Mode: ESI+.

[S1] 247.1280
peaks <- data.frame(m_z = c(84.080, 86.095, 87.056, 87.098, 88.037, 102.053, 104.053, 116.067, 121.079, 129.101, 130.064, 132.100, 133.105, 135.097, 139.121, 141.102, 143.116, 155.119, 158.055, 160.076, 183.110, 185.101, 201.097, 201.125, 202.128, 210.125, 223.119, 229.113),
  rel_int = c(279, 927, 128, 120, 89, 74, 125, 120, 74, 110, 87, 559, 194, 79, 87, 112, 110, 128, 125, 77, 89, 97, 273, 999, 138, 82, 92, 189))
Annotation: By mass alone: 155.119 C8H15N2O+, 87.056 C3H7N2O+, 86.095 C5H12N+, 84.080 C5H10N+. No formula scored well. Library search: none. tR 0.7 min.

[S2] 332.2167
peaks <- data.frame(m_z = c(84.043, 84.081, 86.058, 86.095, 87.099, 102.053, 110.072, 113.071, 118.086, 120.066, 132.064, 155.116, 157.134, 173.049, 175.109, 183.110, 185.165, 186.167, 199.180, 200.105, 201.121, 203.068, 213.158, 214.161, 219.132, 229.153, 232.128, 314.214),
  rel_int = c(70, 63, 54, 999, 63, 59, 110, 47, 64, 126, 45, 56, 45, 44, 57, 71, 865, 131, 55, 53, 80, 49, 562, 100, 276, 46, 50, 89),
  ion = c("C4H6NO+", "C5H10N+", NA, NA, NA, "C4H8NO2+", "C5H8N3+", "C5H9N2O+", "C5H12NO2+", NA, "C5H10NO3+", "C8H15N2O+ (loss of C7H15NO4)", "C8H17N2O+ (loss of C7H13NO4)", NA, NA, NA, "C10H21N2O+ (loss of C5H9NO4)", NA, "C11H23N2O+ (loss of C4H7NO4)", "C13H14NO+ (loss of C2H16N2O4)", NA, NA, "C11H21N2O2+ (loss of C4H9NO3)", NA, "C9H19N2O4+ (loss of C6H11NO)", "C11H21N2O3+ (loss of C4H9NO2)", "C9H18N3O4+ (loss of C6H12O)", NA))
Annotation: Ion C15H30N3O5+, likely [M+H]+ of C15H29N3O5; structure open. Class: Polypeptides. Confidence 0.96. tR 0.7 min.
Chance of each structure for C15H29N3O5 [M+H]+: 0.26 Ile-Val-Thr, CCC(C)C(N)C(=O)NC(C(=O)NC(C(=O)O)C(C)O)C(C)C; 0.21 Leu-Val-Thr, CC(C)CC(N)C(=O)NC(C(=O)NC(C(=O)O)C(C)O)C(C)C; 0.53 not listed

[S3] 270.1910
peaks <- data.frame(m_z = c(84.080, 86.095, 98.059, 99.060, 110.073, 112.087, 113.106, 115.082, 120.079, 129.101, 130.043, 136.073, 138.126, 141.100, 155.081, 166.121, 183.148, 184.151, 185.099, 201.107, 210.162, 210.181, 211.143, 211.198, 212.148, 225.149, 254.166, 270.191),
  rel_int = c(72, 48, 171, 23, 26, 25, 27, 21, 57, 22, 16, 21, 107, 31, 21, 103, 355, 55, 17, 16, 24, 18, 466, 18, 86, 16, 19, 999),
  ion = c("C5H10N+ (loss of C7H14N4O2)", "C5H12N+ (loss of C7H12N4O2)", NA, NA, NA, "C5H10N3+ (loss of C7H14N2O2)", "C6H13N2+ (loss of C6H11N3O2)", NA, NA, "C6H13N2O+ (loss of C6H11N3O)", NA, NA, "C9H16N+ (loss of C3H8N4O2)", NA, "C7H11N2O2+ (loss of C5H13N3)", NA, "C10H19N2O+ (loss of C2H5N3O)", NA, NA, NA, NA, NA, "C11H19N2O2+ (loss of CH5N3)", NA, NA, NA, NA, "C12H24N5O2+ (precursor)"))
Annotation: [M+H]+ of C12H23N5O2; a weak lead is cyclo(L-Leu-Arg), CC(C)CC1NC(=O)C(CCCNC(=N)N)NC1=O or something close to it. Class: Carboxylic acids and derivatives. Confidence 0.51. tR 0.7 min.
Chance of each structure for C12H23N5O2 [M+H]+: 0.44 cyclo(L-Leu-Arg), CC(C)CC1NC(=O)C(CCCNC(=N)N)NC1=O; 0.07 CCC(C)C1NC(=O)C(CCCNC(=N)N)NC1=O (in silico); 0.49 not listed

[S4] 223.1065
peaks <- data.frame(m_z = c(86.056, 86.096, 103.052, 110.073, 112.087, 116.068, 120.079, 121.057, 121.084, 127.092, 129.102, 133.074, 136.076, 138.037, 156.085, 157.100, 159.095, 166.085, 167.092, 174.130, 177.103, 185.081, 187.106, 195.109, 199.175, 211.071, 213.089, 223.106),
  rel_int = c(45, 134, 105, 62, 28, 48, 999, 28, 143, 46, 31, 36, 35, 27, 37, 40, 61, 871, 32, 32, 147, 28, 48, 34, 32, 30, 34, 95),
  ion = c(NA, "C5H12N+ (loss of C6H3NO3)", NA, NA, NA, NA, NA, NA, NA, NA, NA, NA, NA, NA, NA, NA, NA, "C9H12NO2+ (loss of C2H3NO)", NA, NA, "C10H13N2O+ (loss of CH2O2)", NA, NA, NA, NA, NA, NA, "C11H15N2O3+ (precursor)"))
Annotation: [M+H]+ of C11H14N2O3; probably Glycyl-phenylalanine, NCC(=O)NC(Cc1ccccc1)C(=O)O or a near isomer. Confidence 0.89. tR 0.8 min.
Chance of each structure for C11H14N2O3 [M+H]+: 0.89 Glycyl-phenylalanine, NCC(=O)NC(Cc1ccccc1)C(=O)O; 0.11 not listed

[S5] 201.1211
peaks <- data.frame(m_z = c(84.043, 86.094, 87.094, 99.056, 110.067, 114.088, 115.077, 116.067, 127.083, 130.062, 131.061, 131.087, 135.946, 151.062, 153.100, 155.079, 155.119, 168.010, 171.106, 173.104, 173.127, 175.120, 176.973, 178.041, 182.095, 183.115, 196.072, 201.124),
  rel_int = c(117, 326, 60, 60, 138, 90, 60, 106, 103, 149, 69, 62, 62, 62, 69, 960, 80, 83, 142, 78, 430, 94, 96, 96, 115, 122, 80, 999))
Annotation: Precursor loses C2H6O to 155.079. No formula scored well. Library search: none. tR 0.9 min.

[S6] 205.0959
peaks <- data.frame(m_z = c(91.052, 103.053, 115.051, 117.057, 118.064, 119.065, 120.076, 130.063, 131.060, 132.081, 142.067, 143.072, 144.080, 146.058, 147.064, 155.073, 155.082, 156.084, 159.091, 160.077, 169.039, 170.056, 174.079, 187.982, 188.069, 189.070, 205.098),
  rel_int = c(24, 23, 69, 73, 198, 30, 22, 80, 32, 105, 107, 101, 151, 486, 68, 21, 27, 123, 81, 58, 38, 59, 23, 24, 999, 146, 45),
  ion = c(NA, NA, "C4H7N2O2+ (loss of C7H6)", NA, "C8H8N+ from *c1c[nH]c2ccccc12", NA, NA, NA, NA, "C9H10N+ from *Cc1c[nH]c2ccccc12", NA, "C10H9N+•", "C10H10N+ (loss of CH3NO2)", NA, NA, NA, NA, NA, "C10H11N2+ tryptophan immonium", NA, NA, NA, NA, NA, "C11H10NO2+ (loss of NH3)", NA, "C11H13N2O2+ (precursor)"))
Annotation: [M+H]+ of C11H12N2O2, probably Tryptophan, NC(Cc1c[nH]c2ccccc12)C(=O)O. Confidence 0.81. tR 0.9 min.
Chance of each structure for C11H12N2O2 [M+H]+: 0.81 Tryptophan, NC(Cc1c[nH]c2ccccc12)C(=O)O; 0.19 not listed

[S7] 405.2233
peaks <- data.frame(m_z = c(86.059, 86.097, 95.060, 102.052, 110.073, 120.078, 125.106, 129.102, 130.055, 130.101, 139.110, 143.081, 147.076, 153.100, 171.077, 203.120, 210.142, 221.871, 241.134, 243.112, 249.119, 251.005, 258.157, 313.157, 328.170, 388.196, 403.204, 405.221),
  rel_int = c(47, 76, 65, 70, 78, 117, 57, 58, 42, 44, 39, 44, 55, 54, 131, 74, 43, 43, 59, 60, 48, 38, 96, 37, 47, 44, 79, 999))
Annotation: Precursor loses NH3 to 388.196. By mass alone: 147.076 C5H11N2O3+, 143.081 C6H11N2O2+, 95.060 C5H7N2+, 86.097 C5H12N+, 86.059 C4H8NO+. No formula scored well. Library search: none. tR 1.2 min.

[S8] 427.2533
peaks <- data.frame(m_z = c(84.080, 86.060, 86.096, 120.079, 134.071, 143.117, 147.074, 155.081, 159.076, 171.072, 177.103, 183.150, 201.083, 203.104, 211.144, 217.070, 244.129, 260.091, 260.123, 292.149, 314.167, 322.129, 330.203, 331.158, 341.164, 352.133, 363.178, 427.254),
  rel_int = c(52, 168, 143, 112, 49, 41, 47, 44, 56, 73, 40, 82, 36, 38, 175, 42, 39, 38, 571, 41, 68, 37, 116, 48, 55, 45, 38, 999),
  ion = c("C5H10N+", "C4H8NO+", "C5H12N+", NA, "C7H8N3+", "C7H15N2O+", NA, "C7H11N2O2+", "C6H11N2O3+", NA, "C10H13N2O+", NA, NA, NA, "C11H19N2O2+", NA, "C10H18N3O4+ (loss of C10H17NO2)", NA, "C10H18N3O5+ (loss of C10H17NO)", "C11H22N3O6+ (loss of C9H13N)", NA, NA, NA, "C13H23N4O6+ (loss of C7H12)", NA, NA, NA, "C20H35N4O6+ (precursor)"))
Annotation: Tentative composition C20H35N4O6+. This scan alone may not settle the call. Confidence 0.71. tR 1.3 min.

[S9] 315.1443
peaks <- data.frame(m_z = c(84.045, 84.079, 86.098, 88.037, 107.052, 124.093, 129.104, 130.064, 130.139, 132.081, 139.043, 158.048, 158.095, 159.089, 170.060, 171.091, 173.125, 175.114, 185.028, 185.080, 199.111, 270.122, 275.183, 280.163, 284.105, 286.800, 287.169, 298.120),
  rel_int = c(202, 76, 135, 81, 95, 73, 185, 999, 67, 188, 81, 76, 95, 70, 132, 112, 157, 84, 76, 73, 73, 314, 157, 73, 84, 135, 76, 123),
  ion = c("C4H6NO+", NA, NA, NA, NA, NA, NA, "C9H8N+ (loss of C7H11N3O3)", NA, "C9H10N+ (loss of C7H9N3O3)", NA, NA, "C11H12N+ (loss of C5H7N3O3)", NA, "C11H8NO+ (loss of C5H11N3O2)", "C11H11N2+ (loss of C5H8N2O3)", NA, NA, NA, "C10H9N4+ (loss of C6H10O3)", "C14H15O+ (loss of C2H4N4O2)", "C15H16N3O2+ (loss of CH3NO)", NA, NA, NA, NA, NA, "C16H16N3O3+ (loss of NH3)"))
Annotation: Tentative composition C16H19N4O3+. Confidence 0.59. tR 1.3 min.

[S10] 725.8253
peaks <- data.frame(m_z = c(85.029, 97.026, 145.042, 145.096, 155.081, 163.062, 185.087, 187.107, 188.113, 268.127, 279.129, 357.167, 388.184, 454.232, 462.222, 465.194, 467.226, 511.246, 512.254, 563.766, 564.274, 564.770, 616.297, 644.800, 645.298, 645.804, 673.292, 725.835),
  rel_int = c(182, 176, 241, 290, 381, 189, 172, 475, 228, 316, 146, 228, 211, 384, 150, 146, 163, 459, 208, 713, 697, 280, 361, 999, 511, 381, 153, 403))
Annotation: By mass alone: 145.096 C6H13N2O2+. No formula scored well. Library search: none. tR 1.4 min.

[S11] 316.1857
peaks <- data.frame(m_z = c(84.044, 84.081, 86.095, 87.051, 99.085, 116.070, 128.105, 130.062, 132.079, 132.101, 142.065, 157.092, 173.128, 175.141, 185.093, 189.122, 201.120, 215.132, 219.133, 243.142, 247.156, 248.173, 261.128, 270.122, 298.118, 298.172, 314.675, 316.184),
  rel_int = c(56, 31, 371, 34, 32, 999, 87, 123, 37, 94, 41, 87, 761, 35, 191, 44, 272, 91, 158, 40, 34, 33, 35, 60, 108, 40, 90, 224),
  ion = c("C4H6NO+", NA, NA, NA, NA, "C5H10NO2+", "C7H14NO+ (loss of C7H12N2O4)", "C4H8N3O2+ (loss of C10H18O3)", NA, "C6H14NO2+ (loss of C8H12N2O3)", "C10H8N+ (loss of C4H18N2O5)", NA, "C8H17N2O2+ (loss of C6H9NO3)", NA, "C8H13N2O3+ (loss of C6H13NO2)", "C8H17N2O3+ (loss of C6H9NO2)", NA, NA, "C9H19N2O4+ (loss of C5H7NO)", NA, NA, NA, NA, NA, NA, NA, NA, "C14H26N3O5+ (precursor)"))
Annotation: Ion C14H26N3O5+, likely [M+H]+ of C14H25N3O5; structure open. Confidence 1.00. tR 1.4 min.
Chance of each structure for C14H25N3O5 [M+H]+: 0.07 Ser-Ile-Pro, CCC(C)C(NC(=O)C(N)CO)C(=O)N1CCCC1C(=O)O; 0.04 Ser-Leu-Pro, CC(C)CC(NC(=O)C(N)CO)C(=O)N1CCCC1C(=O)O; 0.04 Leu-Ser-Pro, CC(C)CC(N)C(=O)NC(CO)C(=O)N1CCCC1C(=O)O; 0.85 not listed

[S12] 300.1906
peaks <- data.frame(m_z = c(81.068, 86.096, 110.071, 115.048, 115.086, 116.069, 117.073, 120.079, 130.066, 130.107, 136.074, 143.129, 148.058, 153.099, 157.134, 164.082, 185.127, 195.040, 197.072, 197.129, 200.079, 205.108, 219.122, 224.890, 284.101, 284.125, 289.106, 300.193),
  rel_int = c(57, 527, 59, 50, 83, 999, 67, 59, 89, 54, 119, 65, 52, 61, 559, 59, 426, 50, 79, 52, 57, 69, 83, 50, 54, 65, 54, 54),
  ion = c("C6H9+", "C5H12N+", "C5H8N3+ (loss of C9H18O4)", NA, "C5H11N2O+ (loss of C9H15NO3)", NA, NA, NA, NA, NA, NA, NA, NA, NA, "C8H17N2O+ (loss of C6H9NO3)", "C8H10N3O+ (loss of C6H16O3)", "C9H17N2O2+ (loss of C5H9NO2)", NA, NA, NA, NA, NA, NA, NA, NA, NA, NA, "C14H26N3O4+ (precursor)"))
Annotation: Ion C14H26N3O4+, likely [M+H]+ of C14H25N3O4; structure open. This scan alone may not settle the call. Confidence 0.87. tR 1.6 min.

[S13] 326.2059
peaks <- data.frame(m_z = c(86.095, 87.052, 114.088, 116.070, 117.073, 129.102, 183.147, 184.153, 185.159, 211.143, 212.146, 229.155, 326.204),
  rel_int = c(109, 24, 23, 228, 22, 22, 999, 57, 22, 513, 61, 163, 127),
  ion = c("C5H12N+", NA, NA, "C5H10NO2+", NA, NA, NA, NA, NA, "C11H19N2O2+ (loss of C5H9NO2)", NA, "C11H21N2O3+ (loss of C5H7NO)", "C16H28N3O4+ (precursor)"))
Annotation: Ion C16H28N3O4+, likely [M+H]+ of C16H27N3O4; structure open. Confidence 0.98. tR 1.7 min.
Chance of each structure for C16H27N3O4 [M+H]+: 0.47 Pro-Ile-Pro, CCC(C)C(NC(=O)C1CCCN1)C(=O)N1CCCC1C(=O)O; 0.14 Pro-Leu-Pro, CC(C)CC(NC(=O)C1CCCN1)C(=O)N1CCCC1C(=O)O; 0.39 not listed

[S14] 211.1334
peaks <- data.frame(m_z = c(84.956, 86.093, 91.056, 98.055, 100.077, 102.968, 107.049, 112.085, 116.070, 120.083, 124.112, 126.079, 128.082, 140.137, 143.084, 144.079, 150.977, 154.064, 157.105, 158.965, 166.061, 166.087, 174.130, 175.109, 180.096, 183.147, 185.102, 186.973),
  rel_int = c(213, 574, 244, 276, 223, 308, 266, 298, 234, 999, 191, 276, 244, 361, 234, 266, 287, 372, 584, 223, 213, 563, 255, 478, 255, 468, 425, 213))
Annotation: Tentative composition C12H19O3+. This scan alone may not settle the call. tR 1.7 min.

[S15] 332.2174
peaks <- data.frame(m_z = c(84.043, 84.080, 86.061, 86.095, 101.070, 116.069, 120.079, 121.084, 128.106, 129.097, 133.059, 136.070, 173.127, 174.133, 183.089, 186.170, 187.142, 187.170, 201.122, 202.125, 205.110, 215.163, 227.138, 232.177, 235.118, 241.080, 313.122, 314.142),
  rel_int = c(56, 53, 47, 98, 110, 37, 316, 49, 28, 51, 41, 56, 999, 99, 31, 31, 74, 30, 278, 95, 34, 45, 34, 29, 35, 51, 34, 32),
  ion = c(NA, "C5H10N+", "C4H8NO+", NA, "C4H9N2O+", NA, NA, NA, NA, NA, NA, NA, "C8H17N2O2+ (loss of C7H13NO3)", NA, NA, NA, NA, NA, "C9H17N2O3+ (loss of C6H13NO2)", NA, NA, "C12H23O3+ (loss of C3H7N3O2)", NA, NA, NA, NA, NA, NA))
Annotation: Tentative composition C15H30N3O5+. Confidence 0.57. tR 2.0 min.
Chance of each structure for C15H29N3O5 [M+H]+: 0.21 Ser-Leu-Leu, CC(C)CC(NC(=O)C(CC(C)C)NC(=O)C(N)CO)C(=O)O; 0.11 Ser-Ile-Ile, CCC(C)C(NC(=O)C(NC(=O)C(N)CO)C(C)CC)C(=O)O; 0.06 Thr-Val-Leu, CC(C)CC(NC(=O)C(NC(=O)C(N)C(C)O)C(C)C)C(=O)O; 0.06 Ser-Ile-Leu, CCC(C)C(NC(=O)C(N)CO)C(=O)NC(CC(C)C)C(=O)O; 0.04 Thr-Val-Ile, CCC(C)C(NC(=O)C(NC(=O)C(N)C(C)O)C(C)C)C(=O)O; 0.52 not listed

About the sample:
Study organism: Homo sapiens
Instrument: maXis
Extract: SPE, 100% methanol elution
Method: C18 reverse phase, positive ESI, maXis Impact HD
Material: culture supernatant
Setting: anaerobic
Medium: brain heart infusion broth
Project: HMP cultures full set
